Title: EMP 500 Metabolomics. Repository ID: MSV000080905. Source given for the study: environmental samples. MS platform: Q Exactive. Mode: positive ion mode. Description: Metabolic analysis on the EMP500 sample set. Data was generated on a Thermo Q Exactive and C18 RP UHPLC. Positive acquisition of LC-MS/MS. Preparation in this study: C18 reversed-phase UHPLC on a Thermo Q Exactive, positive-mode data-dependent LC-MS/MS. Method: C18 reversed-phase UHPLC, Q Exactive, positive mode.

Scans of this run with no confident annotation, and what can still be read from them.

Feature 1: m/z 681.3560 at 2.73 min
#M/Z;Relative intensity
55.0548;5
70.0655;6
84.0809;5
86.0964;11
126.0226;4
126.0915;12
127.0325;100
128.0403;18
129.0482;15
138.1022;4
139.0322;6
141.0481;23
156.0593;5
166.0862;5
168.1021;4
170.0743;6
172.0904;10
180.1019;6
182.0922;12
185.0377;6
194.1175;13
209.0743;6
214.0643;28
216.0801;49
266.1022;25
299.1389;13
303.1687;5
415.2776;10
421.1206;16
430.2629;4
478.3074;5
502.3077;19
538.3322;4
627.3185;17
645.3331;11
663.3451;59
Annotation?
Neutral losses: H2O to 663.3451, 2 H2O to 645.3331. Fragments with one fitting formula: 126.0915 C7H12NO+, 86.0964 C5H12N+, 70.0655 C4H8N+. No confident formula. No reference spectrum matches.

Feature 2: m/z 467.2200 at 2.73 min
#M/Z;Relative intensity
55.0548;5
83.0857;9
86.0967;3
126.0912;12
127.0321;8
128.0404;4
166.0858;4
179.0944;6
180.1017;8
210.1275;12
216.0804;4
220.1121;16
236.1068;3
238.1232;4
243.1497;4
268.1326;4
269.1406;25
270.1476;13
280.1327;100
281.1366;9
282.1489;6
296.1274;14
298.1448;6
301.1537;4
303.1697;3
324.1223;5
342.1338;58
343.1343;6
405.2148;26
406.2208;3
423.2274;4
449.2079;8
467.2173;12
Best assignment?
Ion formula probably C26H31N2O6+. Confidence 0.53.
Annotated peaks: 467.2173 precursor; 449.2079 C26H29N2O5+ loss of H2O; 423.2274 C25H31N2O4+ loss of CO2; 342.1338 C19H20NO5+; 324.1223 C19H18NO4+; 301.1537 C17H21N2O3+; 298.1448 C18H20NO3+; 296.1274 C18H18NO3+; 282.1489 C18H20NO2+; 280.1327 C18H18NO2+; 270.1476 C17H20NO2+; 269.1406 C17H19NO2+•; 268.1326 C17H18NO2+; 243.1497 C15H19N2O+; 238.1232 C16H16NO+; 220.1121 C16H14N+; 210.1275 C15H16N+; 180.1017 C10H14NO2+; 126.0912 C7H12NO+; 83.0857 C6H11+; 55.0548 C4H7+

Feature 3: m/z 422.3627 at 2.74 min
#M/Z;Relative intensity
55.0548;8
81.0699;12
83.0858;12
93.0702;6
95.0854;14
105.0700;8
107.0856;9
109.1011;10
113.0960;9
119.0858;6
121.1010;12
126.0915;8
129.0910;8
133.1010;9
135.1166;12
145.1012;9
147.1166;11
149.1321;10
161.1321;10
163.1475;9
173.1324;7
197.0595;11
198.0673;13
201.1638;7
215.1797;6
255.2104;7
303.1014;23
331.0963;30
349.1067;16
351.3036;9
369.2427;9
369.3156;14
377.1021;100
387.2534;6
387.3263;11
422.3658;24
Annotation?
Neutral losses: H2O + NH3 to 387.3263. Fragments with one fitting formula: 173.1324 C13H17+, 163.1475 C12H19+, 161.1321 C12H17+, 149.1321 C11H17+, 147.1166 C11H15+, 145.1012 C11H13+, 135.1166 C10H15+, 133.1010 C10H13+, 121.1010 C9H13+, 119.0858 C9H11+, 109.1011 C8H13+, 107.0856 C8H11+, 105.0700 C8H9+, 95.0854 C7H11+, 93.0702 C7H9+, 83.0858 C6H11+, 81.0699 C6H9+, 55.0548 C4H7+. No confident formula. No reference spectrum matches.

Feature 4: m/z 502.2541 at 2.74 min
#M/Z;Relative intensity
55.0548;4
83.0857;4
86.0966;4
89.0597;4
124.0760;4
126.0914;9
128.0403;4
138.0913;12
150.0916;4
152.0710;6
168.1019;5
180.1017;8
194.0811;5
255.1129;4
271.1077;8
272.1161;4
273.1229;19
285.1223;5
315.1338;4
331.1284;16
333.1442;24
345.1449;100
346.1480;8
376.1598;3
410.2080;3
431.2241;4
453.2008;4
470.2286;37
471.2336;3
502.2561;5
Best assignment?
Ion formula probably C26H36N3O7+. Confidence 0.56.
Annotated peaks: 502.2561 precursor; 470.2286 C25H32N3O6+ loss of CH4O; 453.2008 C25H29N2O6+ loss of CH7NO; 345.1449 C18H21N2O5+; 333.1442 C17H21N2O5+; 331.1284 C17H19N2O5+; 315.1338 C17H19N2O4+; 285.1223 C16H17N2O3+; 273.1229 C15H17N2O3+; 271.1077 C15H15N2O3+; 255.1129 C15H15N2O2+; 194.0811 C10H12NO3+; 180.1017 C10H14NO2+; 168.1019 C9H14NO2+; 152.0710 C8H10NO2+; 150.0916 C9H12NO+; 138.0913 C8H12NO+; 126.0914 C7H12NO+; 86.0966 C5H12N+; 83.0857 C6H11+

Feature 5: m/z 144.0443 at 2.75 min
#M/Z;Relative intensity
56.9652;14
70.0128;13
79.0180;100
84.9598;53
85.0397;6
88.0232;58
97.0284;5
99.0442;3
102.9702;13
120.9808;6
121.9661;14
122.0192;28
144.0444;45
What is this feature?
Ion formula probably C9H6NO+. A better scan would help confirm this. Much of the strong signal is not assigned to this ion.

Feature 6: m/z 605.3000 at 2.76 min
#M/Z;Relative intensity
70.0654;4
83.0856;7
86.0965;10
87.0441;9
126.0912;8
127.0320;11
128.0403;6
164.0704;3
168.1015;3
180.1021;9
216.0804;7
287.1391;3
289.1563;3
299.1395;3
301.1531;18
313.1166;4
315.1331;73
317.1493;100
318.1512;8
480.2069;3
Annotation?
Likely formula C33H40N4O7 ([M+H]+, ion C33H41N4O7+). Class: Tetrapyrroles and derivatives. Confidence 0.76.
Annotated peaks: 317.1493 C17H21N2O4+; 315.1331 C17H19N2O4+; 301.1531 C17H21N2O3+; 216.0804 C16H10N+; 180.1021 C10H14NO2+; 126.0912 C7H12NO+; 87.0441 C4H7O2+; 86.0965 C5H12N+; 83.0856 C6H11+

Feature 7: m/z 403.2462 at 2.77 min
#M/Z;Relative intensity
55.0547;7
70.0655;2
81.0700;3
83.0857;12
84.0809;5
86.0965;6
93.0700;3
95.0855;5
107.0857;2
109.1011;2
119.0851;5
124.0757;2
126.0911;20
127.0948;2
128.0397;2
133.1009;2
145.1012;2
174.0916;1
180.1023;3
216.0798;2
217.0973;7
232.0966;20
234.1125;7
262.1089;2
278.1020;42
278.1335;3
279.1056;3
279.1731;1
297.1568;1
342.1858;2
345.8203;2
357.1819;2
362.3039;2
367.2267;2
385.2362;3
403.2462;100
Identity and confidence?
Fragments with one fitting formula: 119.0851 C9H11+, 95.0855 C7H11+, 93.0700 C7H9+, 86.0965 C5H12N+, 84.0809 C5H10N+, 83.0857 C6H11+, 81.0700 C6H9+, 55.0547 C4H7+. No confident formula. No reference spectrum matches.

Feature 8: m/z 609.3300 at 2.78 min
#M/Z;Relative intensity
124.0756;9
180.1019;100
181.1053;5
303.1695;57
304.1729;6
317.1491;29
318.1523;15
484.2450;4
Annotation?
Likely formula C33H44N4O7 ([M+H]+, ion C33H45N4O7+). Class: Tetrapyrroles and derivatives. Confidence 0.86.
Possible structures for C33H44N4O7 [M+H]+ (probability): 0.30 CCC1=C(C)C(Cc2[nH]c(Cc3[nH]c(CC4NC(=O)C(C)=C4CCO)c(C)c3CCC(=O)O)c(CCC(=O)O)c2C)NC1=O; 0.04 CC=C1C(=O)NC(Cc2[nH]c(Cc3[nH]c(=CC4NC(=O)C(C)C4CC)c(=CO)c3CCC(=O)O)c(CCC(=O)O)c2C)C1C; 0.04 CCC1C(=O)NC(Cc2[nH]c(Cc3[nH]c(C=C4NC(=O)C(C)C4CC)c(C)c3CCC(=O)O)c(CCC(=O)O)c2C)C1=CO; 0.62 other
Annotated peaks: 318.1523 C12H22N4O6+•; 317.1491 C17H21N2O4+; 303.1695 C17H23N2O3+; 180.1019 C10H14NO2+; 124.0756 C7H10NO+

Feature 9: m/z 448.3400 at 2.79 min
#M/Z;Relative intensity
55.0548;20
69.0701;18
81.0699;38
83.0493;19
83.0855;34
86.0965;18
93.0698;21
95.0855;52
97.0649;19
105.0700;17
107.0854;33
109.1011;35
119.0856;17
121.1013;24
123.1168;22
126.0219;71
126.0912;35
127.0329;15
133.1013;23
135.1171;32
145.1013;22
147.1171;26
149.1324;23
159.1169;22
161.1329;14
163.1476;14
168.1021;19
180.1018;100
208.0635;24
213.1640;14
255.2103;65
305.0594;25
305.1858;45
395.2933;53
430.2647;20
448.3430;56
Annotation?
Ion formula probably C27H46NO4+. A better scan would help confirm this. Confidence 0.67.
Annotated peaks: 448.3430 precursor; 395.2933 C27H39O2+ loss of 2 H2O + NH3; 255.2103 C19H27+; 213.1640 C16H21+; 180.1018 C10H14NO2+; 168.1021 C9H14NO2+; 163.1476 C12H19+; 161.1329 C12H17+; 159.1169 C12H15+; 149.1324 C11H17+; 147.1171 C11H15+; 145.1013 C11H13+; 135.1171 C10H15+; 133.1013 C10H13+; 126.0912 C7H12NO+; 123.1168 C9H15+; 121.1013 C9H13+; 119.0856 C9H11+; 109.1011 C8H13+; 107.0854 C8H11+; 105.0700 C8H9+; 97.0649 C6H9O+; 95.0855 C7H11+; 93.0698 C7H9+; 86.0965 C5H12N+; 83.0855 C6H11+; 83.0493 C5H7O+; 81.0699 C6H9+; 69.0701 C5H9+; 55.0548 C4H7+

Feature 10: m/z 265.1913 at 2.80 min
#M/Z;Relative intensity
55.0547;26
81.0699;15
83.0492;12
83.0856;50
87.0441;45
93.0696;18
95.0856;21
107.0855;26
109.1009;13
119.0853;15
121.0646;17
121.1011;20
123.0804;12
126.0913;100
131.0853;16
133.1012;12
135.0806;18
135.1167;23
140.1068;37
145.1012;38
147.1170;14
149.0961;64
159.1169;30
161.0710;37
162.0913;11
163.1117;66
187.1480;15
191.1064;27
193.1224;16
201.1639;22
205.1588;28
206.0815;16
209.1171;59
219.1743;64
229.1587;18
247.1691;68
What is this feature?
Fragments with one fitting formula: 159.1169 C12H15+, 147.1170 C11H15+, 145.1012 C11H13+, 135.1167 C10H15+, 133.1012 C10H13+, 131.0853 C10H11+, 121.1011 C9H13+, 119.0853 C9H11+, 109.1009 C8H13+, 107.0855 C8H11+, 95.0856 C7H11+, 93.0696 C7H9+, 87.0441 C4H7O2+, 83.0856 C6H11+, 81.0699 C6H9+, 55.0547 C4H7+. No confident formula. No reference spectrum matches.

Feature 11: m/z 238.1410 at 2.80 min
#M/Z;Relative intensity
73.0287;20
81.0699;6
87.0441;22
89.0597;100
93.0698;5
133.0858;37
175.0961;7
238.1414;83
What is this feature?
Ion formula probably C11H21NNaO3+. Confidence 0.66.
Possible structures for C11H21NO3 [M+Na]+ (probability): 0.22 Ethyl 3-(N-butylacetamido)propionate, CCCCN(CCC(=O)OCC)C(C)=O; 0.04 ethyl 4-oxo-4-(pentylamino)butanoate, CCCCCNC(=O)CCC(=O)OCC; 0.74 other
Annotated peaks: 238.1414 precursor; 93.0698 C7H9+; 87.0441 C4H7O2+; 81.0699 C6H9+; 73.0287 C3H5O2+

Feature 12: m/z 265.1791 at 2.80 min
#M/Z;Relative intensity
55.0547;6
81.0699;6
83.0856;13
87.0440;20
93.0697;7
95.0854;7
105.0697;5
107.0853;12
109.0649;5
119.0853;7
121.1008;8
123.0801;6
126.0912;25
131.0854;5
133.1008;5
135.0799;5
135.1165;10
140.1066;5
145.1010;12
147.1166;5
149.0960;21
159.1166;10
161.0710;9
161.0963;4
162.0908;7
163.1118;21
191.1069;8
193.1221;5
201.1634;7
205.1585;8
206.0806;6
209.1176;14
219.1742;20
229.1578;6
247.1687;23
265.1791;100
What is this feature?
Composition C16H25O3+; not identified further. Confidence 1.00.
Possible structures for C16H24O3 [M+H]+ (probability): 0.15 dinor-OPDA, CCC=CCC1C(=O)C=CC1CCCCCC(=O)O; 0.85 other
Annotated peaks: 265.1791 precursor; 247.1687 C16H23O2+ loss of H2O; 229.1578 C16H21O+ loss of 2 H2O; 219.1742 C15H23O+ loss of CH2O2; 209.1176 C12H17O3+ loss of C4H8; 205.1585 C14H21O+ loss of C2H4O2; 201.1634 C15H21+ loss of CH2O2 + H2O; 193.1221 C12H17O2+ loss of C4H8O; 191.1069 C12H15O2+ loss of C4H10O; 163.1118 C11H15O+; 161.0963 C11H13O+; 159.1166 C12H15+; 149.0960 C10H13O+; 147.1166 C11H15+; 145.1010 C11H13+; 135.1165 C10H15+; 135.0799 C9H11O+; 133.1008 C10H13+; 131.0854 C10H11+; 123.0801 C8H11O+; 121.1008 C9H13+; 119.0853 C9H11+; 109.0649 C7H9O+; 107.0853 C8H11+; 105.0697 C8H9+; 95.0854 C7H11+; 93.0697 C7H9+; 87.0440 C4H7O2+; 83.0856 C6H11+; 81.0699 C6H9+; 55.0547 C4H7+

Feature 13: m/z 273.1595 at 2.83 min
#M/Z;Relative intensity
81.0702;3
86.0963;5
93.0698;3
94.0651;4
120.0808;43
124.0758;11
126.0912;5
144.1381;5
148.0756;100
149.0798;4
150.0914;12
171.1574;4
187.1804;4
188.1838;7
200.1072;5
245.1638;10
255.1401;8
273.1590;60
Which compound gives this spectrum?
Ion formula probably C16H21N2O2+. Possibly formed in the source. Confidence 0.75.
Annotated peaks: 273.1590 precursor; 245.1638 C15H21N2O+ loss of CO; 200.1072 C13H14NO+ loss of C3H7NO; 150.0914 C9H12NO+; 148.0756 C9H10NO+; 126.0912 C7H12NO+; 124.0758 C7H10NO+; 120.0808 C8H10N+; 94.0651 C6H8N+; 86.0963 C5H12N+

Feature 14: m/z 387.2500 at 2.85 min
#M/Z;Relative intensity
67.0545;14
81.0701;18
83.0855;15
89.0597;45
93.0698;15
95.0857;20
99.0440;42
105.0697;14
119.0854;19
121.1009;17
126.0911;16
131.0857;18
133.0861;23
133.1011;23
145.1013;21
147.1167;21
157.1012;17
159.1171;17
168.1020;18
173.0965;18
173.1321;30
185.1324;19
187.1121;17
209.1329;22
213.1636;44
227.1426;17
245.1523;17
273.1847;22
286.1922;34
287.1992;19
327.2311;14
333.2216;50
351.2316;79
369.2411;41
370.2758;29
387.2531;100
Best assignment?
Ion formula probably C22H36NaO4+. Confidence 0.55.
Possible structures for C22H36O4 [M+Na]+ (probability): 0.10 16-O-Acetyldarutigenol, CC(=O)OCC(O)C1(C)C=C2CCC3C(C)(C)C(O)CCC3(C)C2CC1; 0.04 Ciprostene (calcium salt), CCCCCC(O)C=CC1C(O)CC2(C)CC(=CCCCC(=O)O)CC12; 0.86 other
Annotated peaks: 387.2531 precursor; 369.2411 C22H34NaO3+ loss of H2O; 286.1922 C19H26O2+•; 273.1847 C18H25O2+; 213.1636 C16H21+; 209.1329 C16H17+; 187.1121 C13H15O+; 185.1324 C14H17+; 173.1321 C13H17+; 173.0965 C12H13O+; 159.1171 C12H15+; 157.1012 C12H13+; 147.1167 C11H15+; 145.1013 C11H13+; 133.1011 C10H13+; 131.0857 C10H11+; 121.1009 C9H13+; 119.0854 C9H11+; 105.0697 C8H9+; 99.0440 C5H7O2+; 95.0857 C7H11+; 93.0698 C7H9+; 83.0855 C6H11+; 81.0701 C6H9+; 67.0545 C5H7+

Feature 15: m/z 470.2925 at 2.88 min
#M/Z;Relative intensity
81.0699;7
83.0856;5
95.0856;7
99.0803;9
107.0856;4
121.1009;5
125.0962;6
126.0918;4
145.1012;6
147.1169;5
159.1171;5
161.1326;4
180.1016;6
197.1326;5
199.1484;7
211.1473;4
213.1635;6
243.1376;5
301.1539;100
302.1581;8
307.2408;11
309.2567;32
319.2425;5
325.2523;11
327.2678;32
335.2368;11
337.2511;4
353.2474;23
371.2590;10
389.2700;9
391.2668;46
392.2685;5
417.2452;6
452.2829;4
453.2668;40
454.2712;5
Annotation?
Neutral losses: NH3 to 453.2668. Fragments with one fitting formula: 147.1169 C11H15+, 145.1012 C11H13+, 95.0856 C7H11+, 81.0699 C6H9+. No confident formula. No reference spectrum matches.

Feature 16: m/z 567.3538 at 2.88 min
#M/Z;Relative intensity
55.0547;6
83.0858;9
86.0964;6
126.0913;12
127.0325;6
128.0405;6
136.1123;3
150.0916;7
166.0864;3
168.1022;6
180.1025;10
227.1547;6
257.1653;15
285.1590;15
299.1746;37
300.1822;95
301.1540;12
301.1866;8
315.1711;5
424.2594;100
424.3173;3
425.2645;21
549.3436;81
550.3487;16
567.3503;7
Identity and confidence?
Likely formula C32H46N4O5 ([M+H]+, ion C32H47N4O5+). Confidence 0.71.
Annotated peaks: 567.3503 precursor; 549.3436 C32H45N4O4+ loss of H2O; 424.2594 C25H34N3O3+; 315.1711 C18H23N2O3+; 301.1540 C17H21N2O3+; 300.1822 C15H26NO5+; 299.1746 C18H23N2O2+; 285.1590 C17H21N2O2+; 257.1653 C16H21N2O+; 227.1547 C15H19N2+; 180.1025 C10H14NO2+; 168.1022 C9H14NO2+; 150.0916 C9H12NO+; 126.0913 C7H12NO+; 86.0964 C5H12N+; 83.0858 C6H11+; 55.0547 C4H7+
